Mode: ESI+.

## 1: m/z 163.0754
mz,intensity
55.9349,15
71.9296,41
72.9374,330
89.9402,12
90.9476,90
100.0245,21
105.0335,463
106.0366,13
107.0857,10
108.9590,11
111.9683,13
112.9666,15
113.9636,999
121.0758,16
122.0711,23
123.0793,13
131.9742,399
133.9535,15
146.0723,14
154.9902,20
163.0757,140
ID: The ion is C10H11O2+. Some main peaks are unassigned, so the spectrum may be mixed. tR 2.6 min.

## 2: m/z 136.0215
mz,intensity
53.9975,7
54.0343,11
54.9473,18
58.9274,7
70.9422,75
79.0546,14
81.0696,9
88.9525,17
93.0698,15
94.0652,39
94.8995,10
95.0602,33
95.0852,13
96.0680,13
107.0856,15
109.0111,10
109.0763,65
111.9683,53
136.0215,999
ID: Reads as inorganic or metal-containing ion. This scan alone may not settle the call. tR 2.6 min.

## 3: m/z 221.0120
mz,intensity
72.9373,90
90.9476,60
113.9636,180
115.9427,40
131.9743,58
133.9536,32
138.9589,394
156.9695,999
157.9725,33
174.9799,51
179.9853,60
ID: Reads as inorganic or metal-containing ion. tR 2.6 min.

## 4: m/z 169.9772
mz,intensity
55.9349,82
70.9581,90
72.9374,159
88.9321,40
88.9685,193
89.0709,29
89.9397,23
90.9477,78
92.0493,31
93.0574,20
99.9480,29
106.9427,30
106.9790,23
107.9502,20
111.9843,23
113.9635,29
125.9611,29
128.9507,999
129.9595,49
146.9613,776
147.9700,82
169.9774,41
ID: Reads as inorganic or metal-containing ion. tR 2.7 min.

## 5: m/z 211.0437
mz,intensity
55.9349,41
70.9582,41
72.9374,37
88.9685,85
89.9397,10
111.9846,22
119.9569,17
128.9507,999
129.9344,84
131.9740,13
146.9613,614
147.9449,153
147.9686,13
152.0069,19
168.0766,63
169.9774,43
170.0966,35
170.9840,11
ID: Reads as inorganic or metal-containing ion. tR 2.7 min.

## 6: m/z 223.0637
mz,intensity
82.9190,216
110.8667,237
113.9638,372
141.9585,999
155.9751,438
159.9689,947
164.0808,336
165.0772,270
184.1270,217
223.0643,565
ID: Reads as inorganic or metal-containing ion. This scan alone may not settle the call. tR 2.7 min.

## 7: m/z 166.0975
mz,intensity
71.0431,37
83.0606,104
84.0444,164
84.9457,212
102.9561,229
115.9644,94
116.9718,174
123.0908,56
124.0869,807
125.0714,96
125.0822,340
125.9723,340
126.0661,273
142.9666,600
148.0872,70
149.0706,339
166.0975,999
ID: C8H12N3O+; most likely C8H11N3O as [M+H]+. No structure assigned. tR 2.7 min.

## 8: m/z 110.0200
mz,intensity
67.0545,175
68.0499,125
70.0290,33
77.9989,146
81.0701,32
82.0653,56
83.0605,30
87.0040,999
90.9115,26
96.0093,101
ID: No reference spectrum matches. No confident formula. tR 2.8 min.

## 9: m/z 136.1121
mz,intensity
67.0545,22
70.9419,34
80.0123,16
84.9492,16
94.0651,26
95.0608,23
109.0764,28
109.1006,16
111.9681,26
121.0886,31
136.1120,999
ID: The ion is C9H14N+. tR 2.8 min.

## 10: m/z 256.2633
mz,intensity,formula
56.0763,10,
57.0703,69,C4H9+
69.0703,11,C5H9+
71.0858,12,C5H11+
88.0756,123,C4H10NO+
102.0913,87,C5H12NO+
175.1095,11,
176.8445,12,
256.2632,999,C16H34NO+ (precursor)
ID: [M+H]+ of C16H33NO; probably Palmitamide, CCCCCCCCCCCCCCCC(N)=O or a near isomer. tR 2.8 min.
Possible structures for C16H33NO [M+H]+ (probability): 47% Palmitamide, CCCCCCCCCCCCCCCC(N)=O; 53% not listed

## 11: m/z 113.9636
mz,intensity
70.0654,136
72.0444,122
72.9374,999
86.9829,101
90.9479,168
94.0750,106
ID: Reads as inorganic or metal-containing ion. tR 2.8 min.

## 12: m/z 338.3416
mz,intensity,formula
57.0704,519,C4H9+
69.0702,979,C5H9+
71.0858,478,C5H11+
81.0700,461,C6H9+
83.0856,842,C6H11+
85.1013,260,C6H13+
95.0854,591,C7H11+
97.0647,280,C6H9O+
97.1011,693,C7H13+
100.0758,245,C5H10NO+
107.0855,373,C8H11+
109.1010,363,C8H13+
111.0806,249,C7H11O+
111.1166,407,C8H15+
114.0918,195,C6H12NO+
121.1010,309,C9H13+
135.1167,326,C10H15+
149.1326,293,C11H17+
163.1490,201,C12H19+
303.3039,321,C22H39+ loss of H2O + NH3
321.3160,420,C22H41O+ loss of NH3
338.3412,999,C22H44NO+ (precursor)
ID: C22H44NO+; most likely C22H43NO as [M+H]+. No structure assigned. tR 2.8 min.

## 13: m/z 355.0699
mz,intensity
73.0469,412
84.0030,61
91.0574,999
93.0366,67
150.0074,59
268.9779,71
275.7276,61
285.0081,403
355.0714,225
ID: Reads as siloxane background ion. tR 2.9 min.

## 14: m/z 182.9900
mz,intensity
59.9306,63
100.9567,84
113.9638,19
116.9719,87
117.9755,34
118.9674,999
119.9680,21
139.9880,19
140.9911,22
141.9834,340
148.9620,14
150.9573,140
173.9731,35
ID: Reads as inorganic or metal-containing ion. tR 2.9 min.

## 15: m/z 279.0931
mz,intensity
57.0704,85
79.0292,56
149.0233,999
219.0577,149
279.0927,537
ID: Ion formula probably C8H15N4O7+. tR 2.9 min.

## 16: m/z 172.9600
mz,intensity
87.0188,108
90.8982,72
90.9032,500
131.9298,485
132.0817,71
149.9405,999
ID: Reads as inorganic or metal-containing ion. tR 3.0 min.

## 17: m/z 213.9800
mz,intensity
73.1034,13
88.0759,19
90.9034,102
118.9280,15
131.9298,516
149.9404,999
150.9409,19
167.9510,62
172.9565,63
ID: Reads as inorganic or metal-containing ion. tR 3.0 min.

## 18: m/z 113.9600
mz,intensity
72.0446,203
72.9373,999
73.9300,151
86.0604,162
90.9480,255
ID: Reads as inorganic or metal-containing ion. tR 3.0 min.

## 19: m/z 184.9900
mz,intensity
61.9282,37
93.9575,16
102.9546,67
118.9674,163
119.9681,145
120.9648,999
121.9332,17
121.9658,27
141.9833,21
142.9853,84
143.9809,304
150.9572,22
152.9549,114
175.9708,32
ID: Reads as inorganic or metal-containing ion. tR 3.1 min.

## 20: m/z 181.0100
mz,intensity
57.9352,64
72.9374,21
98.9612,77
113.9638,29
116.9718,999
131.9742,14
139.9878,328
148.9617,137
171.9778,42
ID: Reads as inorganic or metal-containing ion. tR 3.1 min.

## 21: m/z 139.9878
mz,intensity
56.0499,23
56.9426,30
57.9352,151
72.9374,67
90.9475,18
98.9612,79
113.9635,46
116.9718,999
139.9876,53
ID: Reads as inorganic or metal-containing ion. tR 3.2 min.

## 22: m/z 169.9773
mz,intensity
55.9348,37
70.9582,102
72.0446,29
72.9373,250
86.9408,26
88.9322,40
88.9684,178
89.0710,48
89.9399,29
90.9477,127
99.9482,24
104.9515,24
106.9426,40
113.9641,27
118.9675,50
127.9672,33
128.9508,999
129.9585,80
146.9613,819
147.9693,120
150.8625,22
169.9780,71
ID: Reads as inorganic or metal-containing ion. tR 3.2 min.

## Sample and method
Mass spectrometer: Q Exactive
Sample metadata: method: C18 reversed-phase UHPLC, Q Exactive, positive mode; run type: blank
Study: SEED - Rat Cecum
Accession: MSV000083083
